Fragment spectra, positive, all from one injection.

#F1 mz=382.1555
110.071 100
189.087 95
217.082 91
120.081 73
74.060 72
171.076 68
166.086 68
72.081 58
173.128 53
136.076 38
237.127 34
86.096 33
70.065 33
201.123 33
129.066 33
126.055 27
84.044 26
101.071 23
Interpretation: Low-mass fragments fit 120.081 C8H10N+, 101.071 C4H9N2O+, 86.096 C5H12N+, 84.044 C4H6NO+, 74.060 C3H8NO+, 72.081 C4H10N+, 70.065 C4H8N+. No formula scored well. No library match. Retention 1.6 min.

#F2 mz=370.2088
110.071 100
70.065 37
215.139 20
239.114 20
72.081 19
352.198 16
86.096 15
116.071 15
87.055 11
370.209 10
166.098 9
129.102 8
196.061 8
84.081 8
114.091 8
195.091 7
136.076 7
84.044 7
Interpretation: [M+H]+ of C16H27N5O5; a weak lead is CCC(C)C(NC(=O)C(N)Cc1cnc[nH]1)C(=O)NC(C(=O)O)C(C)O or something close to it. Class: Polypeptides. Retention 1.7 min.
Peaks:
- m/z 370.209 precursor
- m/z 352.198 C16H26N5O4+
- m/z 239.114 C10H15N4O3+
- m/z 215.139 C10H19N2O3+
- m/z 195.091 C13H11N2+
- m/z 166.098 C8H12N3O+
- m/z 136.076 C8H10NO+
- m/z 129.102 C6H13N2O+
- m/z 116.071 C5H10NO2+
- m/z 114.091 C6H12NO+
- m/z 110.071 C5H8N3+
- m/z 87.055 C3H7N2O+
- m/z 86.096 C5H12N+
- m/z 84.081 C5H10N+
- m/z 84.044 C4H6NO+
- m/z 72.081 C4H10N+
- m/z 70.065 C4H8N+

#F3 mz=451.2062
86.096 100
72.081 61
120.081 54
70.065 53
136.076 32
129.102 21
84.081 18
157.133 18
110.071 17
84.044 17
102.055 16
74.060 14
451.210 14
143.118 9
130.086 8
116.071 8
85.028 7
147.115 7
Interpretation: Low-mass fragments fit 120.081 C8H10N+, 116.071 C5H10NO2+, 102.055 C4H8NO2+, 86.096 C5H12N+, 85.028 C4H5O2+, 84.081 C5H10N+, 84.044 C4H6NO+, 74.060 C3H8NO+, 72.081 C4H10N+, 70.065 C4H8N+. Ranked ion formulas (unconfirmed): C22H31N2O8+, score 0.26. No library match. Retention 2.1 min.

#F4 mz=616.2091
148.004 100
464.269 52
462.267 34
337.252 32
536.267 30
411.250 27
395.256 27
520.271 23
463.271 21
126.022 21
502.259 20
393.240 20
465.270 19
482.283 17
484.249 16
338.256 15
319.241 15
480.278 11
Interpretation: No formula scored well. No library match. Retention 3.0 min.

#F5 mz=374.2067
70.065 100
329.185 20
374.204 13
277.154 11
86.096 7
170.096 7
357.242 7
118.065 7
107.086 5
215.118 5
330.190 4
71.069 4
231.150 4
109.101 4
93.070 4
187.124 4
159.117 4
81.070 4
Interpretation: Ion C20H28N3O4+, likely [M+H]+ of C20H27N3O4; structure open. Retention 3.2 min.
Peaks:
- m/z 374.204 precursor
- m/z 329.185 C19H25N2O3+
- m/z 277.154 C15H21N2O3+
- m/z 231.150 C14H19N2O+
- m/z 215.118 C13H15N2O+
- m/z 170.096 C12H12N+
- m/z 118.065 C8H8N+
- m/z 109.101 C8H13+
- m/z 107.086 C8H11+
- m/z 86.096 C5H12N+
- m/z 70.065 C4H8N+

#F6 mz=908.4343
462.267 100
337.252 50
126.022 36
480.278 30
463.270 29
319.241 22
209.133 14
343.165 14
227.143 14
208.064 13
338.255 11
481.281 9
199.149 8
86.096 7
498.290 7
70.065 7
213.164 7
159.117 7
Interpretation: Low-mass fragments fit 159.117 C12H15+, 86.096 C5H12N+, 70.065 C4H8N+. No formula scored well. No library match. Retention 3.4 min.

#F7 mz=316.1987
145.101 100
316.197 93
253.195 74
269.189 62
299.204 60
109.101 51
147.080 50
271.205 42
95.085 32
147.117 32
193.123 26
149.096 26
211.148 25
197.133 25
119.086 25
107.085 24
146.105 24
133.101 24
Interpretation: Ion formula C20H27O3+; adduct and structure open. What was isolated is the M+1 isotope of that ion. Retention 3.5 min.

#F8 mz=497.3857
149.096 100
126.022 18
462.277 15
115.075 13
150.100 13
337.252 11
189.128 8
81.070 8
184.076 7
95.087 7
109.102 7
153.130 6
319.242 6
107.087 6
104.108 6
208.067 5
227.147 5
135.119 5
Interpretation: Low-mass fragments fit 104.108 C5H14NO+, 95.087 C7H11+, 81.070 C6H9+. No formula scored well. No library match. Retention 4.7 min.

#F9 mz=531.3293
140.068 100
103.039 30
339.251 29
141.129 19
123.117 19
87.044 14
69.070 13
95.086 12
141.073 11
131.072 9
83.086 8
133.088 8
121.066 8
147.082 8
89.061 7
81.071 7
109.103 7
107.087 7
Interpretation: Low-mass fragments fit 123.117 C9H15+, 107.087 C8H11+, 103.039 C4H7O3+, 95.086 C7H11+, 89.061 C4H9O2+, 87.044 C4H7O2+, 83.086 C6H11+, 81.071 C6H9+, 69.070 C5H9+. No formula scored well. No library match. Retention 4.8 min.

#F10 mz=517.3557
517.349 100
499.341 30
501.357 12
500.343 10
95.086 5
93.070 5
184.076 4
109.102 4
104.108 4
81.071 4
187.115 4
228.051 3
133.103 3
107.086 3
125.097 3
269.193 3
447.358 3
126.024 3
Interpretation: Best ion formula, uncertain: C31H49O6+. A better scan would help confirm this. Retention 4.9 min.

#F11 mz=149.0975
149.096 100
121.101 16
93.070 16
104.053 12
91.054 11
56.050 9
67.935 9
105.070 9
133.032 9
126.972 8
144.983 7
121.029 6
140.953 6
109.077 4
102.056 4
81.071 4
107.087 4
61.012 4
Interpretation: Precursor loses C2H2O to 107.087. Low-mass fragments fit 121.101 C9H13+, 107.087 C8H11+, 105.070 C8H9+, 93.070 C7H9+, 91.054 C7H7+, 81.071 C6H9+. No formula scored well. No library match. Retention 5.1 min.

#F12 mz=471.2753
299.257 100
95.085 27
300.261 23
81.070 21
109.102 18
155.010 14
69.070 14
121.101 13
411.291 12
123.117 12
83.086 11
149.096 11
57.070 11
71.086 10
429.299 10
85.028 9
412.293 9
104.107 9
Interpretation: Likely the lipid LPG 15:0 (C21H43O9P, [M+H]+). Retention 5.2 min.
Peaks:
- m/z 299.257 C18H35O3+
- m/z 155.010 C3H8O5P+
- m/z 149.096 C10H13O+
- m/z 123.117 C9H15+
- m/z 121.101 C9H13+
- m/z 95.085 C7H11+
- m/z 85.028 C4H5O2+
- m/z 83.086 C6H11+
- m/z 81.070 C6H9+
- m/z 71.086 C5H11+
- m/z 69.070 C5H9+
- m/z 57.070 C4H9+

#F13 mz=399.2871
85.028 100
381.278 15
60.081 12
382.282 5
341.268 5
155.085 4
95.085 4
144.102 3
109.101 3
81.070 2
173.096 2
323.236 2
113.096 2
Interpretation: Precursor loses H2O to 381.278. Low-mass fragments fit 85.028 C4H5O2+, 60.081 C3H10N+. Ranked ion formulas (unconfirmed): C21H39N2O5+, score 0.22. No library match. Retention 5.2 min.

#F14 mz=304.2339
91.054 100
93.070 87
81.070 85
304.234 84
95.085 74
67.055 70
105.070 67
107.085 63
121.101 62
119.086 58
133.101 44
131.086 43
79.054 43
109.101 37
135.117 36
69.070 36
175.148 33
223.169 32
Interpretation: Low-mass fragments fit 121.101 C9H13+, 109.101 C8H13+, 107.085 C8H11+, 95.085 C7H11+, 93.070 C7H9+, 91.054 C7H7+, 81.070 C6H9+, 79.054 C6H7+, 69.070 C5H9+, 67.055 C5H7+. No formula scored well. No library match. Retention 5.3 min.

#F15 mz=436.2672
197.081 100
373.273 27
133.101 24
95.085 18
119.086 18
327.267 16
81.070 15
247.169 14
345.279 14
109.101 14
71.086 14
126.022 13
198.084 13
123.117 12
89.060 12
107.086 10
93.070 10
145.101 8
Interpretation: Ion C24H38NO6+, likely [M+NH4]+ of C24H34O6; structure open. Retention 5.4 min.
Peaks:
- m/z 345.279 C23H37O2+
- m/z 327.267 C23H35O+
- m/z 247.169 C16H23O2+
- m/z 197.081 C10H13O4+
- m/z 145.101 C11H13+
- m/z 133.101 C10H13+
- m/z 123.117 C9H15+
- m/z 119.086 C9H11+
- m/z 109.101 C8H13+
- m/z 107.086 C8H11+
- m/z 95.085 C7H11+
- m/z 93.070 C7H9+
- m/z 81.070 C6H9+
- m/z 71.086 C5H11+

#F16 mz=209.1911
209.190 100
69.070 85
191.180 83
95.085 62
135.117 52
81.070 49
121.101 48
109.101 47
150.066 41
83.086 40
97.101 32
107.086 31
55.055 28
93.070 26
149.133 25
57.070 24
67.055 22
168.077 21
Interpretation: Ion formula C14H25O+; adduct and structure open. Class: Fatty Acyls. A better scan would help confirm this. Retention 5.5 min.
Peaks:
- m/z 209.190 precursor
- m/z 191.180 C14H23+
- m/z 149.133 C11H17+
- m/z 135.117 C10H15+
- m/z 121.101 C9H13+
- m/z 109.101 C8H13+
- m/z 107.086 C8H11+
- m/z 97.101 C7H13+
- m/z 95.085 C7H11+
- m/z 93.070 C7H9+
- m/z 83.086 C6H11+
- m/z 81.070 C6H9+
- m/z 69.070 C5H9+
- m/z 67.055 C5H7+
- m/z 57.070 C4H9+
- m/z 55.055 C4H7+

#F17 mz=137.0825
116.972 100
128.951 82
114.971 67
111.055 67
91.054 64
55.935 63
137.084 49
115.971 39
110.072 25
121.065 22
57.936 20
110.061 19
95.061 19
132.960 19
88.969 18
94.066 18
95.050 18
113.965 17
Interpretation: Best ion formula, uncertain: C6H9N4+. The call may need more than this one scan. Some main peaks are unassigned, so the spectrum may be mixed. Retention 8.3 min.

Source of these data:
Source: Mus musculus
Instrument: Q-Exactive
Preparation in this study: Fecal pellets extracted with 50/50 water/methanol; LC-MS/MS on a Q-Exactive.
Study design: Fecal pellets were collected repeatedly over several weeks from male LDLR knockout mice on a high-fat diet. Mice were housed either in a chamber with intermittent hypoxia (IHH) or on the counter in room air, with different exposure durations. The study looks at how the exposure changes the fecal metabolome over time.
Cage: 6
Genotype: LDLR knockout
Dose: 6 weeks
Treatment: intermittent hypoxia (IHH)
Medium: high-fat diet
Material: feces
Latitude and longitude as deposited: 32.84 N, 117.26 W
Time: collection 11
Setting: In chamber
Extract: 50/50 water/methanol
Study: Mouse Fecal Metabolites
Tags: Mouse, Fecal, Feces
